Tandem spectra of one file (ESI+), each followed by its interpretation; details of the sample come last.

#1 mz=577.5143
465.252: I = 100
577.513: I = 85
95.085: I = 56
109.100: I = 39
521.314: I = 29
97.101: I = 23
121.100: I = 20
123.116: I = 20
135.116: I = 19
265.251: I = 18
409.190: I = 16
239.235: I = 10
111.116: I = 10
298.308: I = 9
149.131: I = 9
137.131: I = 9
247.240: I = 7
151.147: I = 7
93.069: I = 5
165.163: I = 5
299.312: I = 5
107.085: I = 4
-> Best ion formula, uncertain: C37H69O4+. Estimated probability 0.80. Elutes at 35.4 min.

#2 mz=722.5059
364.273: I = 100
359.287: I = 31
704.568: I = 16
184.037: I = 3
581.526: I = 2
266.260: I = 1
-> The ion is C41H73NO7P+. Likely class: Glycerophospholipids. A better scan would help confirm this. Estimated probability 0.98. Elutes at 39.8 min.

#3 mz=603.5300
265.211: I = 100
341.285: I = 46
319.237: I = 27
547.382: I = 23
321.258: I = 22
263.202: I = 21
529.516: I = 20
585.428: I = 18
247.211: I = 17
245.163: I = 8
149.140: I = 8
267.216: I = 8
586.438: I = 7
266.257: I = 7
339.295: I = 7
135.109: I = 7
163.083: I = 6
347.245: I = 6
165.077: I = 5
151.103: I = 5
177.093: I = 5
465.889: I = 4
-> Best ion formula, uncertain: C39H71O4+. Elutes at 36.3 min.

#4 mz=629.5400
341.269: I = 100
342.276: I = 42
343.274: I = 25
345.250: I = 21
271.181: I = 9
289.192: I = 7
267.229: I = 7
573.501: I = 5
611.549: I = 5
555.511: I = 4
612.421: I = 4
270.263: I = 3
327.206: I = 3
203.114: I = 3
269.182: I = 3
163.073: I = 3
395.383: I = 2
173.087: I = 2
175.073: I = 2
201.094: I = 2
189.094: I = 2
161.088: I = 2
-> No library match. Candidate ion formulas, none certain: C36H73N2O6+ (score 0.19, explains 52%). Elutes at 35.7 min.

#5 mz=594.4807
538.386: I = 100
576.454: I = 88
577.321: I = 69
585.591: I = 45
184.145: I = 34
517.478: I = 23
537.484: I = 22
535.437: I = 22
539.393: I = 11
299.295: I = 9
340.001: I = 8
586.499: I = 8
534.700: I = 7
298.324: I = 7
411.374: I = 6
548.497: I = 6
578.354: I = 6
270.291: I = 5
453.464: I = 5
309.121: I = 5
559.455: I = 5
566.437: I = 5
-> The ion is C32H69NO6P+. A better scan would help confirm this. Elutes at 36.5 min.

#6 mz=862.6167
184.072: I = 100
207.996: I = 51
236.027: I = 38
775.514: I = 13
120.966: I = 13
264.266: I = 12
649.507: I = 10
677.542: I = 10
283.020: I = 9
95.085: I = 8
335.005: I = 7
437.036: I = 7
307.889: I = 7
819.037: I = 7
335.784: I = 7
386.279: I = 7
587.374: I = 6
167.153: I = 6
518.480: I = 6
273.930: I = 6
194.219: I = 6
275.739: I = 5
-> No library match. No confident formula. Small ions: 167.153 C10H19N2+, 95.085 C7H11+. Elutes at 36.2 min.

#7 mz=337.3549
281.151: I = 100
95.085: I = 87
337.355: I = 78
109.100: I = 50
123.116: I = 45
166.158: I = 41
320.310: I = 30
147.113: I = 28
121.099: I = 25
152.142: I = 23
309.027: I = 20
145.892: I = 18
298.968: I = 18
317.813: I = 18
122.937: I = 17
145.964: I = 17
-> Ion C22H45N2+, likely [M+H]+ of C22H44N2; structure open. Elutes at 34.1 min.

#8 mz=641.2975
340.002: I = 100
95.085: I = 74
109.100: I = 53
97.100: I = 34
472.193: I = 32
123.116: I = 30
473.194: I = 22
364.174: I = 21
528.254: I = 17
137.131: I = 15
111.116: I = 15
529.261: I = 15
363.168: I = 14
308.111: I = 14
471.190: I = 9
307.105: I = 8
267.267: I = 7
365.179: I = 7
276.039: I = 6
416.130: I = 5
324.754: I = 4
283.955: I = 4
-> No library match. No confident formula. Small ions: 137.131 C10H17+, 123.116 C9H15+, 111.116 C8H15+, 109.100 C8H13+, 97.100 C7H13+, 95.085 C7H11+. Elutes at 37.6 min.

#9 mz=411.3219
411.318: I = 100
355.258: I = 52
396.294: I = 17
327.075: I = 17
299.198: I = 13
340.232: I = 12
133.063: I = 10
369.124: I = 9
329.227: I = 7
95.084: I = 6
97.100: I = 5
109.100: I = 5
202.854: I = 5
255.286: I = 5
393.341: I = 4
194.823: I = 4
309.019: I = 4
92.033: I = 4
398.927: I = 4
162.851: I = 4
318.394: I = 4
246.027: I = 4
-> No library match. No confident formula. Small ions: 109.100 C8H13+, 97.100 C7H13+, 95.084 C7H11+. Elutes at 35.5 min.

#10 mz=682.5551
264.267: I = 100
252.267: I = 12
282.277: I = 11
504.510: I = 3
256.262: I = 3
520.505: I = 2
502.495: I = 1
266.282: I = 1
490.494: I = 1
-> Fragments: 282.277 C18H36NO+, 264.267 C18H34N+, 252.267 C17H34N+. Probably HexCer 34:1;O2, C40H77NO8, as [M+H-H2O]+. Estimated probability 0.81. Elutes at 38.6 min.

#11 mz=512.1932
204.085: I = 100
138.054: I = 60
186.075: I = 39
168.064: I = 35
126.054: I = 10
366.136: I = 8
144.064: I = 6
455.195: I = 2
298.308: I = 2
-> Main product ions: 204.085 C8H14NO5+, 186.075 C8H12NO4+, 138.054 C7H8NO2+. [M+H-H2O]+ of C20H35NO15; a weak lead is globo-H, CC(=O)NC1C(O)OC(CO)C(O)C1OC1OC(CO)C(O)C(O)C1OC1OC(C)C(O)C(O)C1O or something close to it. Likely class: Organooxygen compounds. Estimated probability 0.52. Elutes at 33.5 min.
Candidates for C20H35NO15 [M+H-H2O]+, with the chance of each: globo-H, CC(=O)NC1C(O)OC(CO)C(O)C1OC1OC(CO)C(O)C(O)C1OC1OC(C)C(O)C(O)C1O: 0.27 | Glycan Le-X Trisaccharide, CC(=O)NC1C(O)OC(CO)C(OC2OC(CO)C(O)C(O)C2O)C1OC1OC(C)C(O)C(O)C1O: 0.08 | Glycan Le-A Trisaccharide, CC(=O)NC1C(O)OC(CO)C(OC2OC(C)C(O)C(O)C2O)C1OC1OC(CO)C(O)C(O)C1O: 0.06 | other: 0.59

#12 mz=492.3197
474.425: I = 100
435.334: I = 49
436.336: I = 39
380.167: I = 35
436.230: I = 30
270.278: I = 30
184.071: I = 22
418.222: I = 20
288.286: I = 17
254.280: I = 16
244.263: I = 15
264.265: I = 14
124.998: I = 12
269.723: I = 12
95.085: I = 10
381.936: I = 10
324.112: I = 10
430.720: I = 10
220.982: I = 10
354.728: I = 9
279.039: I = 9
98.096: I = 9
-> The ion is C28H47NO4P+. This ion alone may not settle the call. Elutes at 34.5 min.

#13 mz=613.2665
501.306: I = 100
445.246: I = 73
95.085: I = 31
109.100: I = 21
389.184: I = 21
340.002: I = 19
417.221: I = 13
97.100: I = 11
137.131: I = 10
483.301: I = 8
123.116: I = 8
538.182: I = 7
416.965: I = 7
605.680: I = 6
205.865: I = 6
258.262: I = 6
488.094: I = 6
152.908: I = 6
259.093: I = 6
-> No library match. No confident formula. Small ions: 137.131 C10H17+, 123.116 C9H15+, 109.100 C8H13+, 97.100 C7H13+, 95.085 C7H11+. Elutes at 35.9 min.

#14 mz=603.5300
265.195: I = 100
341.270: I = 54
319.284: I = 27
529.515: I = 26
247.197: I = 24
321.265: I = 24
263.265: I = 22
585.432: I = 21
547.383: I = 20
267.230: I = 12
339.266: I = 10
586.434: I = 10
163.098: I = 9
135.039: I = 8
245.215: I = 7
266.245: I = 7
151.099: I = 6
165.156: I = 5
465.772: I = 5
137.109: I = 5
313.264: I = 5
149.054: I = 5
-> The ion is C39H71O4+. A better scan would help confirm this. Elutes at 35.2 min.

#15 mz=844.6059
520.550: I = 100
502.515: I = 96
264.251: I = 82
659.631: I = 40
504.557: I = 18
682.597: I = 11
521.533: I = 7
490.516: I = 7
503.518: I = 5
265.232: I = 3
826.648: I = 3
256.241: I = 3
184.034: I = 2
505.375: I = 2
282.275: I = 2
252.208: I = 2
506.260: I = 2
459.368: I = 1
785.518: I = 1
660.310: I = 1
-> The ion is C46H86NO12+. A better scan would help confirm this. Elutes at 36.6 min.

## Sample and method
Organism or sample type: Homo sapiens
Acquired on: LTQ Orbitrap Velos
Preparation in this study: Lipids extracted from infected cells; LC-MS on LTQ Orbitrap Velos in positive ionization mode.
Run details: treatment: mock infection; dose: MOI 5; time: 36 h post-infection; method: lipidomics, positive ionization, LTQ Orbitrap Velos; strain: 2B4; material: cells
Data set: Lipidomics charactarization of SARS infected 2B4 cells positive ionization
